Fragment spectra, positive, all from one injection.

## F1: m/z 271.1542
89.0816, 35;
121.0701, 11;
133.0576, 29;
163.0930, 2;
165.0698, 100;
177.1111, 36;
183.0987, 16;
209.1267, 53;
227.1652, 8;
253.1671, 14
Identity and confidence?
Composition C14H23O5+; not identified further. This scan alone may not settle the call. Much of the strong signal is not assigned to this ion. Retention 14.5 min.

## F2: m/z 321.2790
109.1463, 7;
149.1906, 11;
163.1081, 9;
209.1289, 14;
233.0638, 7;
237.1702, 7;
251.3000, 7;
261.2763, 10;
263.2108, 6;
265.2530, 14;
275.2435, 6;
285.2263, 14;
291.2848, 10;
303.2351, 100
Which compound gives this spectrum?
Ion formula probably C21H37O2+. This scan alone may not settle the call. Much of the strong signal is not assigned to this ion. Retention 14.6 min.

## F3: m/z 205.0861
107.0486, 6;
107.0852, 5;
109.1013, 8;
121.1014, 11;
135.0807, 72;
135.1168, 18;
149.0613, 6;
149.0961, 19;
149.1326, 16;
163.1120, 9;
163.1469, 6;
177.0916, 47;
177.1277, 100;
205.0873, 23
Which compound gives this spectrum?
Ion formula probably C12H13O3+. Estimated probability 0.71. Retention 14.6 min.
Peaks: 107.0486 C7H7O+ (loss of C5H6O2); 107.0852 C8H11+ (loss of C4H2O3); 121.1014 C9H13+ (loss of C3O3); 135.0807 C9H11O+ (loss of C3H2O2); 149.0961 C10H13O+ (loss of C2O2); 177.0916 C11H13O2+ (loss of CO); 205.0873 C12H13O3+ (precursor)

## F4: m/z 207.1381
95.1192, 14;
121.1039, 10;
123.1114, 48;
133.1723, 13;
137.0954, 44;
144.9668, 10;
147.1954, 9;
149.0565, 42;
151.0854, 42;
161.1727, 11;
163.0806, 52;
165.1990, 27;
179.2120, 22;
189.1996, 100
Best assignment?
Composition C13H19O2+; not identified further. This scan alone may not settle the call. Much of the strong signal is not assigned to this ion. Retention 14.7 min.

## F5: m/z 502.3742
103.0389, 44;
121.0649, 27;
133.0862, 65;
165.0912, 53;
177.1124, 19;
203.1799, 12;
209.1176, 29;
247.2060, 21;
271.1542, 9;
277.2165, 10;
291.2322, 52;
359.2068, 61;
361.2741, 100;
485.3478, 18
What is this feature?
Composition C27H52NO7+; not identified further. Estimated probability 0.95. Retention 14.7 min.
Peaks: 103.0389 C4H7O3+; 121.0649 C8H9O+; 165.0912 C10H13O2+; 203.1799 C15H23+; 209.1176 C12H17O3+; 247.2060 C17H27O+; 271.1542 C14H23O5+; 359.2068 C18H31O7+; 485.3478 C27H49O7+ (loss of NH3)

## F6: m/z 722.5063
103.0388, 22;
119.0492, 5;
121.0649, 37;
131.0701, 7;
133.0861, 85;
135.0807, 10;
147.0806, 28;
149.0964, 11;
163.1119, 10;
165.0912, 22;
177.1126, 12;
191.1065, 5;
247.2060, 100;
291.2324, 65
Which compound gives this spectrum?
[M+NH4]+ of C37H68O12; a weak lead is CCCCCCCCCc1ccc(OCCOCCOCCOCCOCCOCCOCCOCCOCCOCCOCCO)cc1 or something close to it. Estimated probability 0.52. Retention 14.7 min.
Candidates for C37H68O12 [M+NH4]+, with the chance of each: CCCCCCCCCc1ccc(OCCOCCOCCOCCOCCOCCOCCOCCOCCOCCOCCO)cc1 0.39; CCCCCCC(C)(C)c1ccc(OCCOCCOCCOCCOCCOCCOCCOCCOCCOCCOCCO)cc1 0.05; CCC(C)CCC(CC)c1ccc(OCCOCCOCCOCCOCCOCCOCCOCCOCCOCCOCCO)cc1 0.05; CCCCCC(C)(CC)c1ccc(OCCOCCOCCOCCOCCOCCOCCOCCOCCOCCOCCO)cc1 0.04; not listed 0.47
Peaks: 103.0388 C4H7O3+; 119.0492 C8H7O+; 121.0649 C8H9O+; 131.0701 C6H11O3+; 133.0861 C6H13O3+; 135.0807 C9H11O+; 147.0806 C10H11O+; 149.0964 C10H13O+; 163.1119 C11H15O+; 165.0912 C10H13O2+; 177.1126 C8H17O4+; 191.1065 C12H15O2+; 247.2060 C17H27O+; 291.2324 C19H31O2+

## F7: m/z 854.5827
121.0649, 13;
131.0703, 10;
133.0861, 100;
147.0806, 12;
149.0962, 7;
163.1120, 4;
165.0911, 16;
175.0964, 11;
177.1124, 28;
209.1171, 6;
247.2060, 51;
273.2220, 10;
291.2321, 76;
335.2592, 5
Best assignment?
[M+NH4]+ of C43H80O15; a weak lead is CCCCCCCCCc1ccc(OCCOCCOCCOCCOCCOCCOCCOCCOCCOCCOCCOCCOCCOCCO)cc1 or something close to it. Likely class: Phenol ethers. Estimated probability 0.52. Retention 14.7 min.
Candidates for C43H80O15 [M+NH4]+, with the chance of each: CCCCCCCCCc1ccc(OCCOCCOCCOCCOCCOCCOCCOCCOCCOCCOCCOCCOCCOCCO)cc1 0.23; CCC(C)CCC(CC)c1ccc(OCCOCCOCCOCCOCCOCCOCCOCCOCCOCCOCCOCCOCCOCCO)cc1 0.04; CCCCCCC(C)(C)c1ccc(OCCOCCOCCOCCOCCOCCOCCOCCOCCOCCOCCOCCOCCOCCO)cc1 0.03; not listed 0.70
Peaks: 121.0649 C8H9O+; 131.0703 C6H11O3+; 133.0861 C6H13O3+; 147.0806 C10H11O+; 149.0962 C10H13O+; 165.0911 C10H13O2+; 175.0964 C8H15O4+; 177.1124 C8H17O4+; 209.1171 C12H17O3+; 247.2060 C17H27O+; 273.2220 C19H29O+; 291.2321 C19H31O2+; 335.2592 C21H35O3+

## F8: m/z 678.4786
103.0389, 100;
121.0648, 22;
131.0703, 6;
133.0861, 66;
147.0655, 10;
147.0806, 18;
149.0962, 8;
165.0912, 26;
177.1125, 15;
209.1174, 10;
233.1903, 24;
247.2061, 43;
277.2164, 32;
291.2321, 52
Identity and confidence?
C35H68NO11+; most likely C35H64O11 as [M+NH4]+. No structure assigned. Estimated probability 0.83. Retention 14.8 min.
Candidates for C35H64O11 [M+NH4]+, with the chance of each: CCCCCCCCCc1ccc(OCCOCCOCCOCCOCCOCCOCCOCCOCCOCCO)cc1 0.44; not listed 0.56
Peaks: 103.0389 C4H7O3+; 121.0648 C8H9O+; 131.0703 C6H11O3+; 133.0861 C6H13O3+; 147.0655 C6H11O4+; 147.0806 C10H11O+; 149.0962 C10H13O+; 165.0912 C10H13O2+; 177.1125 C8H17O4+; 209.1174 C12H17O3+; 233.1903 C16H25O+; 247.2061 C17H27O+; 277.2164 C18H29O2+; 291.2321 C19H31O2+

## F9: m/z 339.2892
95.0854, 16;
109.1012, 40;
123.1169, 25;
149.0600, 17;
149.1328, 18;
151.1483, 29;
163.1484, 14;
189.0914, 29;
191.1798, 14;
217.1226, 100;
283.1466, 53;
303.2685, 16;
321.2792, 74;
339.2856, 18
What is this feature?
Composition C21H39O3+; not identified further. Estimated probability 0.99. Retention 14.8 min.
Peaks: 95.0854 C7H11+; 109.1012 C8H13+; 123.1169 C9H15+; 149.1328 C11H17+; 151.1483 C11H19+; 163.1484 C12H19+; 191.1798 C14H23+; 303.2685 C21H35O+ (loss of 2 H2O); 321.2792 C21H37O2+ (loss of H2O); 339.2856 C21H39O3+ (precursor)

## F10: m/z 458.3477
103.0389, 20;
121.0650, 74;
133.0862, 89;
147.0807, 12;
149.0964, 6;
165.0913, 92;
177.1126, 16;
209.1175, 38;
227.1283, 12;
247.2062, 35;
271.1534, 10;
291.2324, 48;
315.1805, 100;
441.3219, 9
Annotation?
[M+NH4]+ of C25H44O6; a weak lead is CCCCCCC(C)(C)c1ccc(OCCOCCOCCOCCOCCO)cc1 or something close to it. Likely class: Benzene and substituted derivatives. Estimated probability 0.51. Retention 14.9 min.
Candidates for C25H44O6 [M+NH4]+, with the chance of each: CCCCCCC(C)(C)c1ccc(OCCOCCOCCOCCOCCO)cc1 0.39; CCCCCCCCCc1ccc(OCCOCCOCCOCCOCCO)cc1 0.16; not listed 0.45
Peaks: 103.0389 C4H7O3+; 121.0650 C8H9O+; 147.0807 C10H11O+; 149.0964 C10H13O+; 165.0913 C10H13O2+; 209.1175 C12H17O3+; 227.1283 C12H19O4+; 247.2062 C17H27O+; 271.1534 C14H23O5+; 315.1805 C16H27O6+; 441.3219 C25H45O6+ (loss of NH3)

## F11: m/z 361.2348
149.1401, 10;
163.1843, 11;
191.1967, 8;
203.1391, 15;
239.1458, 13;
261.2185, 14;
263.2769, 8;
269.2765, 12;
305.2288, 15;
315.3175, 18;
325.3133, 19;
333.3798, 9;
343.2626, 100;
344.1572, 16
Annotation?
Composition C20H34NaO4+; not identified further. Another ion of the same compound would help confirm this. Much of the strong signal is not assigned to this ion. Retention 15.0 min.

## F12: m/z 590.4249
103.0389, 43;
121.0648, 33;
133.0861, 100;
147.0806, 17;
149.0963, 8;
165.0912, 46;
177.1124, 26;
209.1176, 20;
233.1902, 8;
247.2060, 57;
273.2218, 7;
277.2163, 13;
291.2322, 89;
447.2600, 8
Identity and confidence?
[M+NH4]+ of C31H56O9; a weak lead is CCCCCCCCCc1ccc(OCCOCCOCCOCCOCCOCCOCCOCCO)cc1 or something close to it. Estimated probability 0.52. Retention 15.0 min.
Candidates for C31H56O9 [M+NH4]+, with the chance of each: CCCCCCCCCc1ccc(OCCOCCOCCOCCOCCOCCOCCOCCO)cc1 0.20; CCCCCCC(C)(C)c1ccc(OCCOCCOCCOCCOCCOCCOCCOCCO)cc1 0.11; not listed 0.69
Peaks: 103.0389 C4H7O3+; 121.0648 C8H9O+; 147.0806 C10H11O+; 149.0963 C10H13O+; 165.0912 C10H13O2+; 209.1176 C12H17O3+; 233.1902 C16H25O+; 247.2060 C17H27O+; 273.2218 C19H29O+; 277.2163 C18H29O2+; 291.2322 C19H31O2+; 447.2600 C22H39O9+

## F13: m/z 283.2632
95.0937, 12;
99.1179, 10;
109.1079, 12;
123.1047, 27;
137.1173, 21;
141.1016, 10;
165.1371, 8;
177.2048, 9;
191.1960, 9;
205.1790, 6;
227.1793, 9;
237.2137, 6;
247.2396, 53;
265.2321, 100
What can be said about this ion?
Ion formula probably C18H35O2+. Much of the strong signal is not assigned to this ion. Retention 15.1 min.

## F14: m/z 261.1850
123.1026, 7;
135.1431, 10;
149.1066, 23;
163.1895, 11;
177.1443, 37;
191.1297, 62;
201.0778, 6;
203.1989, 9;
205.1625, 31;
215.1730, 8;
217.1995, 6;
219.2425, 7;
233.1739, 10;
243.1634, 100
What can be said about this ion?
Composition C17H25O2+; not identified further. This scan alone may not settle the call. Much of the strong signal is not assigned to this ion. Retention 15.2 min.

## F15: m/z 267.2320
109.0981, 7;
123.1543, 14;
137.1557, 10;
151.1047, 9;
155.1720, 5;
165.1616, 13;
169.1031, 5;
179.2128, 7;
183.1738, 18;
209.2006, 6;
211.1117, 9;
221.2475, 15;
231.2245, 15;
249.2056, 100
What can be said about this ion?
Ion formula probably C17H31O2+. Much of the strong signal is not assigned to this ion. Retention 15.3 min.

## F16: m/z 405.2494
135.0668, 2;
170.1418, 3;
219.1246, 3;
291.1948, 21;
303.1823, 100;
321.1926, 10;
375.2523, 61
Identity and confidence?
Candidate ion formulas, none certain: C21H33N4O4+, score 0.52. If right, neutral C21H32N4O4, [M+H]+. Under C21H33N4O4+: fragment formulas: 321.1926 C16H25N4O3+, 303.1823 C16H23N4O2+, 291.1948 C18H27O3+. Retention 15.3 min.

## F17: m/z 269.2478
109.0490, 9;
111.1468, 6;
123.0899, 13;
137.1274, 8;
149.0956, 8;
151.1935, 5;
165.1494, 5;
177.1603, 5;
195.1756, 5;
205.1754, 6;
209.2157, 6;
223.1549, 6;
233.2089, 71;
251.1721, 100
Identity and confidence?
Composition C17H33O2+; not identified further. This scan alone may not settle the call. Much of the strong signal is not assigned to this ion. Retention 15.4 min.

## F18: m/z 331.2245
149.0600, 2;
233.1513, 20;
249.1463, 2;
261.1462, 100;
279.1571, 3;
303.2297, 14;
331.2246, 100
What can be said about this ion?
Neutral losses: CO to 303.2297. Candidate ion formulas, none certain: C19H32NaO3+, score 0.43. Retention 15.5 min.

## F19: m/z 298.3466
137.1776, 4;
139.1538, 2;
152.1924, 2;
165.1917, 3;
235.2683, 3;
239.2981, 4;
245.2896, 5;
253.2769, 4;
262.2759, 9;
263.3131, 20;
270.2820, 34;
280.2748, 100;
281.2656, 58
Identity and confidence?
Ion formula probably C20H44N+. This scan alone may not settle the call. Much of the strong signal is not assigned to this ion. Retention 15.6 min.

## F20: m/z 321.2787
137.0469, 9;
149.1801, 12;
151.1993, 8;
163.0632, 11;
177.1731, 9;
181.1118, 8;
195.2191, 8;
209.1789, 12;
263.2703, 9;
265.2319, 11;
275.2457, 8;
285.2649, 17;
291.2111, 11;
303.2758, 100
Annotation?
Ion formula probably C21H37O2+. This scan alone may not settle the call. Much of the strong signal is not assigned to this ion. Retention 15.7 min.

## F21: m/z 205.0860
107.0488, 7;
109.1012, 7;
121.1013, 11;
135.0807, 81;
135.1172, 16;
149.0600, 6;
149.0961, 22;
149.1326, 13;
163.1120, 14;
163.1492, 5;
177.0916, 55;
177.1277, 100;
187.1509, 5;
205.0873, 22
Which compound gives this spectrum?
Ion formula probably C12H13O3+. Estimated probability 0.71. Retention 15.7 min.
Peaks: 107.0488 C7H7O+ (loss of C5H6O2); 121.1013 C9H13+ (loss of C3O3); 135.0807 C9H11O+ (loss of C3H2O2); 149.0600 C9H9O2+ (loss of C3H4O); 149.0961 C10H13O+ (loss of C2O2); 177.0916 C11H13O2+ (loss of CO); 205.0873 C12H13O3+ (precursor)

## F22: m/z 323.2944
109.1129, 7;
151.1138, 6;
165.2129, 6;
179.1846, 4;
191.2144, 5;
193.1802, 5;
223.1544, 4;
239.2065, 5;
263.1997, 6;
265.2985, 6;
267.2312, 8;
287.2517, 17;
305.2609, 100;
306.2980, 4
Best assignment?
Composition C21H39O2+; not identified further. This scan alone may not settle the call. Much of the strong signal is not assigned to this ion. Retention 15.8 min.

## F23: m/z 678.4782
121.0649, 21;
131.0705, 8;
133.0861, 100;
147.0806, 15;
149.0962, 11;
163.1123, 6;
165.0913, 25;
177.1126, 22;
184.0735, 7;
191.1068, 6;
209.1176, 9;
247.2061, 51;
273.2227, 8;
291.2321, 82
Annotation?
[M+NH4]+ of C35H64O11; a weak lead is CCCCCCCCCc1ccc(OCCOCCOCCOCCOCCOCCOCCOCCOCCOCCO)cc1 or something close to it. Likely class: Phenol ethers. Estimated probability 0.53. Retention 15.9 min.
Candidates for C35H64O11 [M+NH4]+, with the chance of each: CCCCCCCCCc1ccc(OCCOCCOCCOCCOCCOCCOCCOCCOCCOCCO)cc1 0.28; CC(C)CC(C)CC(C)c1ccc(OCCOCCOCCOCCOCCOCCOCCOCCOCCOCCO)cc1 0.06; CCC(C)CCC(CC)c1ccc(OCCOCCOCCOCCOCCOCCOCCOCCOCCOCCO)cc1 0.06; CCCCCCC(C)(C)c1ccc(OCCOCCOCCOCCOCCOCCOCCOCCOCCOCCO)cc1 0.04; CC(C)CCCCCCc1ccc(OCCOCCOCCOCCOCCOCCOCCOCCOCCOCCO)cc1 0.03; not listed 0.53
Peaks: 121.0649 C8H9O+; 131.0705 C6H11O3+; 133.0861 C6H13O3+; 147.0806 C10H11O+; 149.0962 C10H13O+; 163.1123 C11H15O+; 165.0913 C10H13O2+; 177.1126 C8H17O4+; 191.1068 C12H15O2+; 209.1176 C12H17O3+; 247.2061 C17H27O+; 273.2227 C19H29O+; 291.2321 C19H31O2+

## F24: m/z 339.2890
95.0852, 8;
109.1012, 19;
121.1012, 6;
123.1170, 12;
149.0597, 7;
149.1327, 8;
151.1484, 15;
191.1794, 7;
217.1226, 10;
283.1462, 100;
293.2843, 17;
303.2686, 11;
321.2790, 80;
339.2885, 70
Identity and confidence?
Composition C21H39O3+; not identified further. Estimated probability 0.99. Retention 15.9 min.
Peaks: 95.0852 C7H11+; 109.1012 C8H13+; 121.1012 C9H13+; 123.1170 C9H15+; 149.1327 C11H17+; 151.1484 C11H19+; 191.1794 C14H23+; 293.2843 C20H37O+ (loss of CH2O2); 303.2686 C21H35O+ (loss of 2 H2O); 321.2790 C21H37O2+ (loss of H2O); 339.2885 C21H39O3+ (precursor)

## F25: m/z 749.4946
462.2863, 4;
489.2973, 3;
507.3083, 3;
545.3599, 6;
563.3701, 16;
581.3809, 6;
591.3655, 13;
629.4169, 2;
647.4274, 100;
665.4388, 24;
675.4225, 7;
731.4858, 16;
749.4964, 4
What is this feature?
Neutral losses: H2O to 731.4858. Candidate ion formulas, none certain: C41H69N2O10+, score 0.70. If right, neutral C41H68N2O10, [M+H]+. Under C41H69N2O10+: fragment formulas: 731.4858 C41H67N2O9+, 675.4225 C37H59N2O9+, 647.4274 C36H59N2O8+, 591.3655 C32H51N2O8+, 581.3809 C31H53N2O8+, 563.3701 C31H51N2O7+, 545.3599 C31H49N2O6+, 462.2863 C26H40NO6+. Retention 15.9 min.

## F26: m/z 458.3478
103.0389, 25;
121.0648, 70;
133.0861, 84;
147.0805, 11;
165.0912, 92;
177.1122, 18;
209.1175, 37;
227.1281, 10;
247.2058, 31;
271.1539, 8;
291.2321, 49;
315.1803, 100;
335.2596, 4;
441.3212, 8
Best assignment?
[M+NH4]+ of C25H44O6; a weak lead is CCCCCCC(C)(C)c1ccc(OCCOCCOCCOCCOCCO)cc1 or something close to it. Estimated probability 0.51. Retention 16.0 min.
Candidates for C25H44O6 [M+NH4]+, with the chance of each: CCCCCCC(C)(C)c1ccc(OCCOCCOCCOCCOCCO)cc1 0.39; CCCCCCCCCc1ccc(OCCOCCOCCOCCOCCO)cc1 0.16; not listed 0.45
Peaks: 103.0389 C4H7O3+; 121.0648 C8H9O+; 147.0805 C10H11O+; 165.0912 C10H13O2+; 209.1175 C12H17O3+; 227.1281 C12H19O4+; 247.2058 C17H27O+; 271.1539 C14H23O5+; 315.1803 C16H27O6+; 441.3212 C25H45O6+ (loss of NH3)

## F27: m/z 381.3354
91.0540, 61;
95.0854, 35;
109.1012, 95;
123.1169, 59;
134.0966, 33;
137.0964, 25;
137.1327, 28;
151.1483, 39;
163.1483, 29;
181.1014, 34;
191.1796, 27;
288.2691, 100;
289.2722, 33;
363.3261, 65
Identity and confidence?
Ion formula probably C24H45O3+. This scan alone may not settle the call. Estimated probability 0.53. Retention 16.1 min.
Peaks: 91.0540 C7H7+; 95.0854 C7H11+; 109.1012 C8H13+; 123.1169 C9H15+; 137.0964 C9H13O+; 137.1327 C10H17+; 151.1483 C11H19+; 163.1483 C12H19+; 191.1796 C14H23+; 363.3261 C24H43O2+ (loss of H2O)

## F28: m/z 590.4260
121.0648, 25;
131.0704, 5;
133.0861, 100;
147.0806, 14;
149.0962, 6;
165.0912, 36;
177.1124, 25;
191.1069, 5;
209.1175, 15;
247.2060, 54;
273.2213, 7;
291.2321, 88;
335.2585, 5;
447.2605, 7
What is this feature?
[M+NH4]+ of C31H56O9; a weak lead is CCCCCCCCCc1ccc(OCCOCCOCCOCCOCCOCCOCCOCCO)cc1 or something close to it. Estimated probability 0.52. Retention 16.1 min.
Candidates for C31H56O9 [M+NH4]+, with the chance of each: CCCCCCCCCc1ccc(OCCOCCOCCOCCOCCOCCOCCOCCO)cc1 0.24; CCCCCCC(C)(C)c1ccc(OCCOCCOCCOCCOCCOCCOCCOCCO)cc1 0.06; CCC(C)CCC(CC)c1ccc(OCCOCCOCCOCCOCCOCCOCCOCCO)cc1 0.04; CCCCC(CCCC)c1ccc(OCCOCCOCCOCCOCCOCCOCCOCCO)cc1 0.04; CCCCCC(C)(CC)c1ccc(OCCOCCOCCOCCOCCOCCOCCOCCO)cc1 0.03; not listed 0.59
Peaks: 121.0648 C8H9O+; 131.0704 C6H11O3+; 147.0806 C10H11O+; 149.0962 C10H13O+; 165.0912 C10H13O2+; 191.1069 C12H15O2+; 209.1175 C12H17O3+; 247.2060 C17H27O+; 273.2213 C19H29O+; 291.2321 C19H31O2+; 447.2605 C22H39O9+

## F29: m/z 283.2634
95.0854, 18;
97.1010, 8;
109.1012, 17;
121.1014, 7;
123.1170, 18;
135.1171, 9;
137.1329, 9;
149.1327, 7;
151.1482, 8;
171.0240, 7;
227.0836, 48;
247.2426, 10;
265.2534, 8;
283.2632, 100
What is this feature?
C18H35O2+; most likely C18H34O2 as [M+H]+. No structure assigned. Estimated probability 0.76. Retention 16.1 min.
Peaks: 95.0854 C7H11+; 97.1010 C7H13+; 109.1012 C8H13+; 121.1014 C9H13+; 123.1170 C9H15+; 135.1171 C10H15+; 137.1329 C10H17+; 149.1327 C11H17+; 151.1482 C11H19+; 247.2426 C18H31+ (loss of 2 H2O); 265.2534 C18H33O+ (loss of H2O); 283.2632 C18H35O2+ (precursor)

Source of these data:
Species: Homo sapiens
Instrument: LTQ Orbitrap Velos
Extract: MPLEx chloroform phase (lipids)
Method: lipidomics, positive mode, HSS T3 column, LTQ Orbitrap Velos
Treatment: mock infection
Material: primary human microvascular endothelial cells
Time: 0 h
Data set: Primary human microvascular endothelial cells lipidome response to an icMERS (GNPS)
